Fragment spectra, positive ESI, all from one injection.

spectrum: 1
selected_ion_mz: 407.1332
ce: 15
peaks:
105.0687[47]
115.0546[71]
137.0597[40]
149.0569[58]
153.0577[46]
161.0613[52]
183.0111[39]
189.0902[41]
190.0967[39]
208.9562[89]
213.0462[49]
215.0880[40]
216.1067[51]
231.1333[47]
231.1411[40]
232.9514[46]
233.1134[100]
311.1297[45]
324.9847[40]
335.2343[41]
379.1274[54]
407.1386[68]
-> Best ion formula, uncertain: C20H23O9+. This ion alone may not settle the call. Some main peaks are unassigned, so the spectrum may be mixed. tR 4.1 min.

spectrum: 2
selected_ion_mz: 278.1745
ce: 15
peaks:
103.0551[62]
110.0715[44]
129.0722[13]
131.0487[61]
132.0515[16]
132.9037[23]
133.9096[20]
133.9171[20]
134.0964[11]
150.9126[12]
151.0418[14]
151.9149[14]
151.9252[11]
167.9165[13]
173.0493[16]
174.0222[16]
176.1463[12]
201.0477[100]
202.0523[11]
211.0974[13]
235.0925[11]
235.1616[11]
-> By mass alone: 134.0964 C9H12N+, 103.0551 C8H7+. Formula: undetermined. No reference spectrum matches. tR 4.2 min.

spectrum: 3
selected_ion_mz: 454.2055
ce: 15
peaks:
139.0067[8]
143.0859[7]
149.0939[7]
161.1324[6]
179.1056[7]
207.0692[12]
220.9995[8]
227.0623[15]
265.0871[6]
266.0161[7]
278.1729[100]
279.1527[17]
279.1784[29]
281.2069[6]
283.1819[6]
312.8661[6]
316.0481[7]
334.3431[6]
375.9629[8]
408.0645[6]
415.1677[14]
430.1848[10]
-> Neutral losses: C6H8O6 to 278.1729. By mass alone: 161.1324 C12H17+, 143.0859 C11H11+. Formula: undetermined. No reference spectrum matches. tR 4.2 min.

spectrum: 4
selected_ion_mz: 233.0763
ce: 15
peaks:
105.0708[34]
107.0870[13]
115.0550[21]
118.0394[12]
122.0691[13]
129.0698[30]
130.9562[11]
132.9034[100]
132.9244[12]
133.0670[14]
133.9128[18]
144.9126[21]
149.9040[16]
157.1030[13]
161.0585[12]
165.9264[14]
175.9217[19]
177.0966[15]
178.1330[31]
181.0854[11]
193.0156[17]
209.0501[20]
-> By mass alone: 115.0550 C9H7+, 107.0870 C8H11+, 105.0708 C8H9+. Formula: undetermined. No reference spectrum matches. tR 4.3 min.

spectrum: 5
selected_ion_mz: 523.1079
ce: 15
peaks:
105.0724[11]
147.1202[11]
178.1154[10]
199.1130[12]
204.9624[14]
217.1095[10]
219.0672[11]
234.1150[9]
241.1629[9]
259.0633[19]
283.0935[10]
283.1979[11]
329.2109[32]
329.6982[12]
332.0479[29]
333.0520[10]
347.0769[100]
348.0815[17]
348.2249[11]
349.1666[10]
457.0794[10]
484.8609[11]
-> Best ion formula, uncertain: C23H23O14+. tR 4.4 min.

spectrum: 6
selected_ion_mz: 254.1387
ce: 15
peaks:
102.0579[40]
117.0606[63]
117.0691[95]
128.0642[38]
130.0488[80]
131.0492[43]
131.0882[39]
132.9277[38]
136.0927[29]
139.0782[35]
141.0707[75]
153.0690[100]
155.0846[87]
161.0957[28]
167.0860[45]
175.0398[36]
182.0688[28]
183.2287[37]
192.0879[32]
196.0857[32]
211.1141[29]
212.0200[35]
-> Best ion formula, uncertain: C13H20NO4+. Some main peaks are unassigned, so the spectrum may be mixed. tR 4.5 min.

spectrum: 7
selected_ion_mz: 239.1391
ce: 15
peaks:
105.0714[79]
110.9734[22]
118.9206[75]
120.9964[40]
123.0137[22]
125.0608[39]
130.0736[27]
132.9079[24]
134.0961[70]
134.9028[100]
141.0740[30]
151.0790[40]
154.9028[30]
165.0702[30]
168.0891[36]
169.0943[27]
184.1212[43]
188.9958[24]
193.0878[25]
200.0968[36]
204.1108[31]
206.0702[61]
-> Best ion formula, uncertain: C12H19N2O3+. This ion alone may not settle the call. Some main peaks are unassigned, so the spectrum may be mixed. tR 4.7 min.

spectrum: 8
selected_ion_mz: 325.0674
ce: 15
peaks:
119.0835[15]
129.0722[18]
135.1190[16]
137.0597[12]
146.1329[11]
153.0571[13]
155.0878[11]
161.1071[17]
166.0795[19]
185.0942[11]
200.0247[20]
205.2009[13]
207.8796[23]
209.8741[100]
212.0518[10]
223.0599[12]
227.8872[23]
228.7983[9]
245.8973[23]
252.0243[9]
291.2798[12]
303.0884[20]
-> Ion formula C16H14NaO6+; adduct and structure open. This ion alone may not settle the call. Some main peaks are unassigned, so the spectrum may be mixed. tR 5.1 min.

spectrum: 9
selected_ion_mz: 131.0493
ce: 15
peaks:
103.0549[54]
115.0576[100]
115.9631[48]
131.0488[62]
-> Best ion formula, uncertain: C9H7O+. Some main peaks are unassigned, so the spectrum may be mixed. tR 5.3 min.

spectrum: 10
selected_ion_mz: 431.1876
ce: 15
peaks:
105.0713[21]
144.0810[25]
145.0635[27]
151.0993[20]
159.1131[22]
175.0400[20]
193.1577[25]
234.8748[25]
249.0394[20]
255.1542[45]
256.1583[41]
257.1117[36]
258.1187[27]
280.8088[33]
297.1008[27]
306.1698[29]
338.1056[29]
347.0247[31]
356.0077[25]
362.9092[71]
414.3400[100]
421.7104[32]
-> Neutral losses: C6H8O6 to 255.1542. By mass alone: 144.0810 C10H10N+. Formula: undetermined. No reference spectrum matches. tR 5.3 min.

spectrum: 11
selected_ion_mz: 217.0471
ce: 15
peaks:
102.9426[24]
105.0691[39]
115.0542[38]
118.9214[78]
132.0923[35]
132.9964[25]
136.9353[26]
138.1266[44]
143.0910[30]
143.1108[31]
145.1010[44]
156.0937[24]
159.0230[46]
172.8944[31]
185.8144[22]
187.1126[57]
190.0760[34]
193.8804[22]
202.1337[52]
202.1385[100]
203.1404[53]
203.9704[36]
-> Best ion formula, uncertain: C10H10NaO4+. This ion alone may not settle the call. Some main peaks are unassigned, so the spectrum may be mixed. The spectrum may be mixed. tR 5.4 min.

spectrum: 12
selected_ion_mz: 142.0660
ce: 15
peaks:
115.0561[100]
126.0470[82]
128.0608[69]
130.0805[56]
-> Ion formula C10H8N+; adduct and structure open. A better scan would help confirm this. The spectrum may be mixed. tR 5.7 min.

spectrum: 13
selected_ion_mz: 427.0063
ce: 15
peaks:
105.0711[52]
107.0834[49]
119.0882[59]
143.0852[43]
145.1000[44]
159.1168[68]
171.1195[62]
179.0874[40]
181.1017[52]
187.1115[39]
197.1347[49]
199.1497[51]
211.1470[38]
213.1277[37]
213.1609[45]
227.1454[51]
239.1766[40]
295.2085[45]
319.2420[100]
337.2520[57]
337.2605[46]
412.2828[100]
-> By mass alone: 159.1168 C12H15+, 105.0711 C8H9+. Formula: undetermined. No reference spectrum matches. tR 5.9 min.

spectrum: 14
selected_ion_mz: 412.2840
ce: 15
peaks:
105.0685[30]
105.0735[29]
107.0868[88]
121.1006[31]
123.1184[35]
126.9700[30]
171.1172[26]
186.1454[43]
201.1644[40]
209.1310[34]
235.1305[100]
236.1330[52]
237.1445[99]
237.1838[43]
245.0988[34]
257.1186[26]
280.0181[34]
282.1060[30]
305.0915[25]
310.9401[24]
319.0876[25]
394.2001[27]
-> By mass alone: 171.1172 C13H15+, 123.1184 C9H15+, 107.0868 C8H11+. Formula: undetermined. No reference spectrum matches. tR 6.0 min.

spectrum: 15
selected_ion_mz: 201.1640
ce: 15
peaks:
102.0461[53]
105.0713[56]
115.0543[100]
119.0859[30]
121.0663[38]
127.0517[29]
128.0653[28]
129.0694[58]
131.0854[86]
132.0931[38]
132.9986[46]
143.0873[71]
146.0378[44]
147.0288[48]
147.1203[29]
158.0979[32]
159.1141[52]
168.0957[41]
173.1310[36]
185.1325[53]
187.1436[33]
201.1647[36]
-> Best ion formula, uncertain: C15H21+. Some main peaks are unassigned, so the spectrum may be mixed. tR 6.2 min.

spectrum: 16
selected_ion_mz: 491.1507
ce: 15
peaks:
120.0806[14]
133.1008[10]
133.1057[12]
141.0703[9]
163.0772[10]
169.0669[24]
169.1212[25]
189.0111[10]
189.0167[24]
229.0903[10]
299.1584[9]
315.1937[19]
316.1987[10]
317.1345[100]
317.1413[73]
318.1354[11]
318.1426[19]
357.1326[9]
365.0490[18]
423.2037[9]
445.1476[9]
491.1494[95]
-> By mass alone: 141.0703 C11H9+. Ranked ion formulas (unconfirmed): C20H31N2O8S2+, score 0.09. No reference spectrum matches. tR 6.5 min.

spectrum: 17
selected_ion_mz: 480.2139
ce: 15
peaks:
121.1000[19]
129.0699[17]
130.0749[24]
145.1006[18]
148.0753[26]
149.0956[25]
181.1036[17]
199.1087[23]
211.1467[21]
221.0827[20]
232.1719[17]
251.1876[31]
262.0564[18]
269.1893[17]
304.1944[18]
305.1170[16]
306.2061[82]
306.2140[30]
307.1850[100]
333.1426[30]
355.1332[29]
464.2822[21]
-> By mass alone: 129.0699 C10H9+. Formula: undetermined. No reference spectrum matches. tR 6.7 min.

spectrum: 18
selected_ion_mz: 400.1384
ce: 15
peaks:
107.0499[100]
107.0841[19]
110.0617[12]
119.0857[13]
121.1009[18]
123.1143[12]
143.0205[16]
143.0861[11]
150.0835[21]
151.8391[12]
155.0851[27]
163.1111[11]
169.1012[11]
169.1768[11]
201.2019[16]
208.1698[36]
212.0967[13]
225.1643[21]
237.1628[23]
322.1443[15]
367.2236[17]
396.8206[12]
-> By mass alone: 169.1012 C13H13+, 143.0861 C11H11+, 119.0857 C9H11+. Formula: undetermined. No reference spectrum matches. tR 6.8 min.

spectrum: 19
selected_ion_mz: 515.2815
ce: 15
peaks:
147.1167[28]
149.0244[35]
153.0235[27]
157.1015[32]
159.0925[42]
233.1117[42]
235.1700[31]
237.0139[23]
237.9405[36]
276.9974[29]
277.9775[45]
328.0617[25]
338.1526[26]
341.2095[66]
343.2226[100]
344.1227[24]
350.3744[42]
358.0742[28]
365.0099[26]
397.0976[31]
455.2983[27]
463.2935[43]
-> By mass alone: 157.1015 C12H13+, 147.1167 C11H15+. Formula: undetermined. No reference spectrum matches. tR 7.6 min.

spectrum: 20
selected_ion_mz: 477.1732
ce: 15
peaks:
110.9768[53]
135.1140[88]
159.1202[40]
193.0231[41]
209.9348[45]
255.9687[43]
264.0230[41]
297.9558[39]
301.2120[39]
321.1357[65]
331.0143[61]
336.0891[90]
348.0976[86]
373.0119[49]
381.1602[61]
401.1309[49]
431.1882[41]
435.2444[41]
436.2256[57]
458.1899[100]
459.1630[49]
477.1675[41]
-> Ion formula C22H30NaO10+; adduct and structure open. A better scan would help confirm this. Some main peaks are unassigned, so the spectrum may be mixed. tR 7.7 min.

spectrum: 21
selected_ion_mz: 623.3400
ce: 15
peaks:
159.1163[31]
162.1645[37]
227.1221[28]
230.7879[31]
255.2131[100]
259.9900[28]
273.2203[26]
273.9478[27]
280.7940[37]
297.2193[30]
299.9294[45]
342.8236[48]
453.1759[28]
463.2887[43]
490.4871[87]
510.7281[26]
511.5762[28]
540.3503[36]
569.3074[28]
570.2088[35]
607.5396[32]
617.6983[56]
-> Ion formula C33H51O11+; adduct and structure open. A better scan would help confirm this. Some main peaks are unassigned, so the spectrum may be mixed. tR 7.9 min.

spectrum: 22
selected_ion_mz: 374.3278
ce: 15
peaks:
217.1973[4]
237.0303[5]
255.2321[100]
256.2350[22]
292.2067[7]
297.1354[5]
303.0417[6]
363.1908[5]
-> Likely bis(2-hydroxyethyl)-methyl-(2-tetradecanoyloxyethyl)azanium, CCCCCCCCCCCCCC(=O)OCC[N+](C)(CCO)CCO or a close isomer (C21H44NO4, [M]+). A better scan would help confirm this. Estimated probability 0.70. tR 8.0 min.
Fragment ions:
255.2321 C16H31O2+
Ranked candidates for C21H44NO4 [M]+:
bis(2-hydroxyethyl)-methyl-(2-tetradecanoyloxyethyl)azanium, CCCCCCCCCCCCCC(=O)OCC[N+](C)(CCO)CCO: 0.70
other: 0.30

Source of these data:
Mass spectrometer: Waters SYNAPT G2-S
